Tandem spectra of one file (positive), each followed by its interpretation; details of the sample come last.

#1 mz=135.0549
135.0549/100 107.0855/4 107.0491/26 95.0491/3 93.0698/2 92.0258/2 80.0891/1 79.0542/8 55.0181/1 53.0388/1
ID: C7H7N2O+; most likely C7H6N2O as [M+H]+. No structure assigned. Retention time: 508 s.

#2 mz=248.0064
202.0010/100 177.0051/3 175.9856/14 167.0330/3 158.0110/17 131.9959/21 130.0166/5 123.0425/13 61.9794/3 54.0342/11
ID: C7H7ClN3O5+; most likely C7H6ClN3O5 as [M+H]+. No structure assigned. Retention time: 513 s.
Peak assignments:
  202.0010 C6H5ClN3O3+ (loss of CH2O2)
  175.9856 C4H3ClN3O3+ (loss of C3H4O2)
  158.0110 C5H5ClN3O+ (loss of C2H2O4)
  131.9959 C3H3ClN3O+
  130.0166 C4H5ClN3+
  123.0425 C5H5N3O+•
  54.0342 C3H4N+

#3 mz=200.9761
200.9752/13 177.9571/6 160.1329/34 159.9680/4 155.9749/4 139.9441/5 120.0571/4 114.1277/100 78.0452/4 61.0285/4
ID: Formula: undetermined. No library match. Retention time: 558 s.

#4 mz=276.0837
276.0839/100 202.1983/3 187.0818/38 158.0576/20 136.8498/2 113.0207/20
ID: Composition C12H15NNaO5+; not identified further. Likely class: Carboxylic acids and derivatives. Another ion of the same compound would help confirm this. Retention time: 523 s.
Peak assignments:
  276.0839 C12H15NNaO5+ (precursor)
  158.0576 C8H9NNaO+
  113.0207 C3H6NaO3+

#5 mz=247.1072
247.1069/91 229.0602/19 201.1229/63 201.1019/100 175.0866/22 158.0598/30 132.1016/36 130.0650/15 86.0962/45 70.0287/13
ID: C13H15N2O3+; most likely C13H14N2O3 as [M+H]+. No structure assigned. Retention time: 490 s.
Peak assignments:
  247.1069 C13H15N2O3+ (precursor)
  201.1019 C12H13N2O+ (loss of CH2O2)
  175.0866 C10H11N2O+ (loss of C3H4O2)
  158.0598 C10H8NO+ (loss of C3H7NO2)
  130.0650 C9H8N+
  70.0287 C3H4NO+
Structure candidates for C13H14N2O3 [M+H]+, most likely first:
  CC1NC(C(=O)O)CC12C(=O)Nc1ccccc12 (in silico) 0.13
  something else 0.87

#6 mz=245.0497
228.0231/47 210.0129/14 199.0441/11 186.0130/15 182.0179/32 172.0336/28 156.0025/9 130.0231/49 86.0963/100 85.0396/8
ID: Losses from the precursor: NH3 to 228.0231, H2O + NH3 to 210.0129, CH2O2 to 199.0441. Fragments with one fitting formula: 85.0396 C3H5N2O+. Formula: undetermined. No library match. Retention time: 546 s.

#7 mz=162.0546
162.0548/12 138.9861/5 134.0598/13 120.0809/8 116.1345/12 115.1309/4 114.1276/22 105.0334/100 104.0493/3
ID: C9H8NO2+; most likely C9H7NO2 as [M+H]+. No structure assigned. Retention time: 560 s.
Peak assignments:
  162.0548 C9H8NO2+ (precursor)
  134.0598 C8H8NO+ (loss of CO)
  105.0334 C7H5O+ (loss of C2H3NO)
Structure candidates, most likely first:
  1,5-dihydroisoquinoline-4,6-dione, O=C1C=CC2=C(C1)C(=O)C=NC2 as [M+H]+ 0.20
  2-phenyloxazol-5(4H)-one, O=C1CN=C(c2ccccc2)O1 as [M+H]+ 0.14
  Hippuric acid, O=C(O)CNC(=O)c1ccccc1 as [M+H-H2O]+ 0.14
  C=C1Oc2ccccc2NC1=O as [M+H]+ (in silico) 0.04
  something else 0.48

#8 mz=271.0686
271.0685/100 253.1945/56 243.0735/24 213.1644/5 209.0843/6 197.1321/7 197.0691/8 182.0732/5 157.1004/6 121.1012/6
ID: Composition C12H12N2NaO4+; not identified further. Another ion of the same compound would help confirm this. Retention time: 546 s.

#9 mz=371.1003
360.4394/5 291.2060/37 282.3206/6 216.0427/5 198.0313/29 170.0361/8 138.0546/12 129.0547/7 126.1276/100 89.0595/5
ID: Fragments with one fitting formula: 138.0546 C7H8NO2+, 129.0547 C6H9O3+, 126.1276 C8H16N+, 89.0595 C4H9O2+. Formula: undetermined. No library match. Retention time: 529 s.

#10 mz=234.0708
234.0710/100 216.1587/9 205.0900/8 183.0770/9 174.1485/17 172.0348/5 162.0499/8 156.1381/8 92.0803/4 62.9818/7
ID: Formula: undetermined. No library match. Retention time: 543 s.

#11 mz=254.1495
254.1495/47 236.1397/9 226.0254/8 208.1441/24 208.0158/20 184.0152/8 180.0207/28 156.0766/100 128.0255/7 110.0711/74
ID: [M+H]+ of C12H19N3O3; probably 2-(hexanoylamino)-3-(1H-imidazol-5-yl)propanoic acid, CCCCCC(=O)NC(Cc1cnc[nH]1)C(=O)O or a near isomer. Likely class: Carboxylic acids and derivatives. Retention time: 516 s.
Peak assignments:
  254.1495 C12H20N3O3+ (precursor)
  236.1397 C12H18N3O2+ (loss of H2O)
  208.1441 C11H18N3O+ (loss of CH2O2)
  156.0766 C6H10N3O2+ (loss of C6H10O)
  110.0711 C5H8N3+
Structure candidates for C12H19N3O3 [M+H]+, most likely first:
  2-(hexanoylamino)-3-(1H-imidazol-5-yl)propanoic acid, CCCCCC(=O)NC(Cc1cnc[nH]1)C(=O)O 0.36
  His-C6:0, CCCCCC(=O)NC(Cc1ncc[nH]1)C(=O)O 0.04
  something else 0.60

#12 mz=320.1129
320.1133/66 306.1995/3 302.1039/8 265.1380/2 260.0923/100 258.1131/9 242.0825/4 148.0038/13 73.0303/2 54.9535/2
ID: C11H23NNaO6S+; most likely C11H23NO6S as [M+Na]+. No structure assigned. Another ion of the same compound would help confirm this. Retention time: 565 s.
Peak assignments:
  320.1133 C11H23NNaO6S+ (precursor)
  302.1039 C11H21NNaO5S+ (loss of H2O)
  260.0923 C9H19NNaO4S+ (loss of C2H4O2)
  258.1131 C10H21NNaO3S+ (loss of CH2O3)
  242.0825 C9H17NNaO3S+ (loss of C2H6O3)
  148.0038 C2H7NNaO3S+

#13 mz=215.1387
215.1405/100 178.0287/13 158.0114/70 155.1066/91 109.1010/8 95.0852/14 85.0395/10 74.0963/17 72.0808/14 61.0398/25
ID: C10H19N2O3+; most likely C10H18N2O3 as [M+H]+. No structure assigned. Retention time: 567 s.
Peak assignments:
  215.1405 C10H19N2O3+ (precursor)
  155.1066 C9H15O2+ (loss of CH4N2O)
  109.1010 C8H13+
  95.0852 C7H11+
  85.0395 C3H5N2O+
  74.0963 C4H12N+
  72.0808 C4H10N+
Structure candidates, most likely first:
  Dethiobiotin, CC1NC(=O)NC1CCCCCC(=O)O as [M+H]+ 0.13
  CC12CCC(C(N)=O)(OC1=O)C2(C)C as [M+NH4]+ 0.03
  something else 0.84

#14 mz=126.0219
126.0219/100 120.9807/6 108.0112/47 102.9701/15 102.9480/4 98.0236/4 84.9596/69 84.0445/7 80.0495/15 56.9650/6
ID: Composition C2H8NO3S+; not identified further. May be an in-source fragment. Retention time: 557 s.

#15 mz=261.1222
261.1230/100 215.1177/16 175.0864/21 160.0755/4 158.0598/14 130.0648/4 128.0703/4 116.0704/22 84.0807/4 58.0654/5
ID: C14H17N2O3+; most likely C14H16N2O3 as [M+H]+. No structure assigned. Likely class: Carboxylic acids and derivatives. Retention time: 519 s.
Peak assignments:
  261.1230 C14H17N2O3+ (precursor)
  215.1177 C13H15N2O+ (loss of CH2O2)
  175.0864 C10H11N2O+ (loss of C4H6O2)
  160.0755 C10H10NO+
  158.0598 C10H8NO+
  130.0648 C9H8N+
  128.0703 C6H10NO2+
  116.0704 C5H10NO2+
  84.0807 C5H10N+
  58.0654 C3H8N+
Structure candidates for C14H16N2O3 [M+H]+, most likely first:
  CC1(C)NC(C(=O)O)CC12C(O)=Nc1ccccc12 (in silico) 0.13
  CCC1NC(C(=O)O)CC12C(=O)Nc1ccccc12 (in silico) 0.05
  something else 0.82

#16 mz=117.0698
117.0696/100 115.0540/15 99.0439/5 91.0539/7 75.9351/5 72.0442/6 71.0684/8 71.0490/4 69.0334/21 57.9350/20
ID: Fragments with one fitting formula: 115.0540 C9H7+, 91.0539 C7H7+. Commonly read as 91.0539 (benzyl or tropylium), though other structures fit. Formula: undetermined. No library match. Retention time: 494 s.

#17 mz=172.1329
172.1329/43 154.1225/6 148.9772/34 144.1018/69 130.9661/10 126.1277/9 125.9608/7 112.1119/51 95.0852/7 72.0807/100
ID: C9H18NO2+; most likely C9H17NO2 as [M+H]+. No structure assigned. Retention time: 541 s.
Peak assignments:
  172.1329 C9H18NO2+ (precursor)
  154.1225 C9H16NO+ (loss of H2O)
  144.1018 C7H14NO2+ (loss of C2H4)
  126.1277 C8H16N+ (loss of CH2O2)
  112.1119 C7H14N+ (loss of C2H4O2)
  95.0852 C7H11+ (loss of C2H7NO2)
  72.0807 C4H10N+

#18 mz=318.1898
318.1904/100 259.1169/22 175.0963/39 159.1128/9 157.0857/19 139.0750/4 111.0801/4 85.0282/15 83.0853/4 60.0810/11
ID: Tentatively the lipid CAR 8:1;O2 (C15H27NO6, [M+H]+). Retention time: 536 s.
Peak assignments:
  318.1904 C15H28NO6+ (precursor)
  259.1169 C12H19O6+ (loss of C3H9N)
  175.0963 C8H15O4+
  157.0857 C8H13O3+
  139.0750 C8H11O2+
  111.0801 C7H11O+
  85.0282 C4H5O2+
  83.0853 C6H11+
  60.0810 C3H10N+

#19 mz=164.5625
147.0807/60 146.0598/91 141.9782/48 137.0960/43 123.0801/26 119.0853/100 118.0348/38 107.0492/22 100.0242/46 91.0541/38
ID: Formula: undetermined. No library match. Retention time: 542 s.

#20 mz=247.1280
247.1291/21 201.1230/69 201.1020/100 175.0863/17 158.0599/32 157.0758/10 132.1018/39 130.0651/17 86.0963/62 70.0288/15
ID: C10H19N2O5+; most likely C10H18N2O5 as [M+H]+. No structure assigned. Retention time: 490 s.
Peak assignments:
  247.1291 C10H19N2O5+ (precursor)
  201.1230 C9H17N2O3+ (loss of CH2O2)
  175.0863 C10H11N2O+ (loss of H8O4)
  158.0599 C10H8NO+ (loss of H11NO4)
  157.0758 C10H9N2+ (loss of H10O5)
  132.1018 C6H14NO2+
  130.0651 C9H8N+
  86.0963 C5H12N+
  70.0288 C3H4NO+

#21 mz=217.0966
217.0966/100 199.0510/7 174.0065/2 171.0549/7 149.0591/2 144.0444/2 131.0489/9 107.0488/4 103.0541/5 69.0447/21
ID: [M+H]+ of C12H12N2O2; best candidate, uncertain: 2-imidazol-1-yl-3-phenylpropanoic acid, O=C(O)C(Cc1ccccc1)n1ccnc1. Retention time: 512 s.
Peak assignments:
  217.0966 C12H13N2O2+ (precursor)
  171.0549 C10H7N2O+ (loss of C2H6O)
  149.0591 C9H9O2+ (loss of C3H4N2)
  144.0444 C9H6NO+ (loss of C3H7NO)
  131.0489 C9H7O+ (loss of C3H6N2O)
  107.0488 C7H7O+
  103.0541 C8H7+
  69.0447 C3H5N2+
Structure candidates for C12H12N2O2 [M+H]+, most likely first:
  2-imidazol-1-yl-3-phenylpropanoic acid, O=C(O)C(Cc1ccccc1)n1ccnc1 0.56
  something else 0.44

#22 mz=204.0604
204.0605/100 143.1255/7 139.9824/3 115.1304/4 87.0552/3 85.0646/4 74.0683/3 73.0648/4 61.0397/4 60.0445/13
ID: Fragments with one fitting formula: 87.0552 C3H7N2O+, 60.0445 C2H6NO+. Formula: undetermined. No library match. Retention time: 569 s.

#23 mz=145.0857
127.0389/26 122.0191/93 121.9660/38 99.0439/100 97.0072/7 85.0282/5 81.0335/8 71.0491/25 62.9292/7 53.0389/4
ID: Composition C7H13O3+; not identified further. Much of the strong signal is not assigned to this ion. Retention time: 568 s.

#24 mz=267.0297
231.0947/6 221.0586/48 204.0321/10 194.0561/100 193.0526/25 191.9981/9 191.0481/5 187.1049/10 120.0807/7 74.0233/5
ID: Fragments with one fitting formula: 74.0233 C2H4NO2+. Formula: undetermined. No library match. Retention time: 515 s.

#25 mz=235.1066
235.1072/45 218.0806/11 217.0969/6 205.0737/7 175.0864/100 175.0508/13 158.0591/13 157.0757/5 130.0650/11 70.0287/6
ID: Best ion formula, uncertain: C12H15N2O3+. A better scan would help confirm this. Retention time: 505 s.
Peak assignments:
  235.1072 C12H15N2O3+ (precursor)
  218.0806 C12H12NO3+ (loss of NH3)
  217.0969 C12H13N2O2+ (loss of H2O)
  175.0864 C10H11N2O+ (loss of C2H4O2)
  175.0508 C9H7N2O2+ (loss of C3H8O)
  158.0591 C10H8NO+ (loss of C2H7NO2)
  157.0757 C10H9N2+ (loss of C2H6O3)
  130.0650 C9H8N+
  70.0287 C3H4NO+

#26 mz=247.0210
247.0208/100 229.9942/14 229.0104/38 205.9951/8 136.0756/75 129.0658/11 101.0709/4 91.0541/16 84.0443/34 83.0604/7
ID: Losses from the precursor: NH3 to 229.9942, H2O to 229.0104. Fragments with one fitting formula: 91.0541 C7H7+, 84.0443 C4H6NO+, 83.0604 C4H7N2+. Commonly read as 91.0541 (benzyl or tropylium), 84.0443 (glutamate or glutamine fragment), though other structures fit. Tentative formulas, best first: C8H11N2O3S2+ (78% of fragment height). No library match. Retention time: 554 s.

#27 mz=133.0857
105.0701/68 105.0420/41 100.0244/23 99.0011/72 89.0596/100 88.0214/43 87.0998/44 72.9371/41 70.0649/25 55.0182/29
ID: Fragments with one fitting formula: 89.0596 C4H9O2+, 70.0649 C4H8N+. Commonly read as 89.0596 (polyethylene glycol unit), 70.0649 (proline immonium), though other structures fit. Formula: undetermined. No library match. Retention time: 528 s.

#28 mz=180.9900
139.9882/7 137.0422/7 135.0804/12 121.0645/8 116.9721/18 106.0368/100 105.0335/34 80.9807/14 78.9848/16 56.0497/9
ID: Formula: undetermined. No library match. Retention time: 559 s.

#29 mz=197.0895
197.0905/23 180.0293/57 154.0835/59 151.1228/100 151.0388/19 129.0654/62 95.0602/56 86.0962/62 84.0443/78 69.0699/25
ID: C7H14N2NaO3+; most likely C7H14N2O3 as [M+Na]+. No structure assigned. Another ion of the same compound would help confirm this. Retention time: 558 s.
Peak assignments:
  197.0905 C7H14N2NaO3+ (precursor)
  154.0835 C6H13NNaO2+ (loss of HNCO)
  129.0654 C5H9N2O2+ (loss of C2H5NaO)
  95.0602 C5H7N2+
  86.0962 C5H12N+
  84.0443 C4H6NO+
  69.0699 C5H9+

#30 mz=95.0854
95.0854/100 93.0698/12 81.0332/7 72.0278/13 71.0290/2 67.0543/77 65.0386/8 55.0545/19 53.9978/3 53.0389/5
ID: Best ion formula, uncertain: C7H11+. Retention time: 529 s.
Peak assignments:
  95.0854 C7H11+ (precursor)
  67.0543 C5H7+ (loss of C2H4)
  65.0386 C5H5+ (loss of C2H6)
  55.0545 C4H7+ (loss of C3H4)
  53.0389 C4H5+ (loss of C3H6)

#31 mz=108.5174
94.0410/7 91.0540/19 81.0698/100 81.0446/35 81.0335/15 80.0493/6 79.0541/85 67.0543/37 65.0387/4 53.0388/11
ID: Formula: undetermined. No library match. Retention time: 523 s.

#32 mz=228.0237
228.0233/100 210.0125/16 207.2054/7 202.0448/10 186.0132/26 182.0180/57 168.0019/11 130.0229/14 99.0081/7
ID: Best ion formula, uncertain: C10H9ClNO3+. What was isolated is the M+2 isotope of that ion. Retention time: 527 s.

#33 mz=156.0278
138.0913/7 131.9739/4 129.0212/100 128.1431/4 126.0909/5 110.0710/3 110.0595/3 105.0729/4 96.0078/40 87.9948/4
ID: Losses from the precursor: C2H4O2 to 96.0078. Fragments with one fitting formula: 96.0078 C4H2NO2+. Formula: undetermined. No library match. Retention time: 537 s.

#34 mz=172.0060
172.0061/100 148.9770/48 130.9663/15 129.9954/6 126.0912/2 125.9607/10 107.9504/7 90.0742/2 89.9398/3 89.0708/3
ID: Losses from the precursor: C2H2O to 129.9954. Formula: undetermined. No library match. Retention time: 557 s.

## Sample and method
Species: Homo sapiens
This injection: method: LC-MS/MS positive, data-dependent MS2 setting IE2; material: cord serum
Data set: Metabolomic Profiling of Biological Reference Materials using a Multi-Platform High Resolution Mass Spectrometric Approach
Tags: Metabolomics, Biofluid
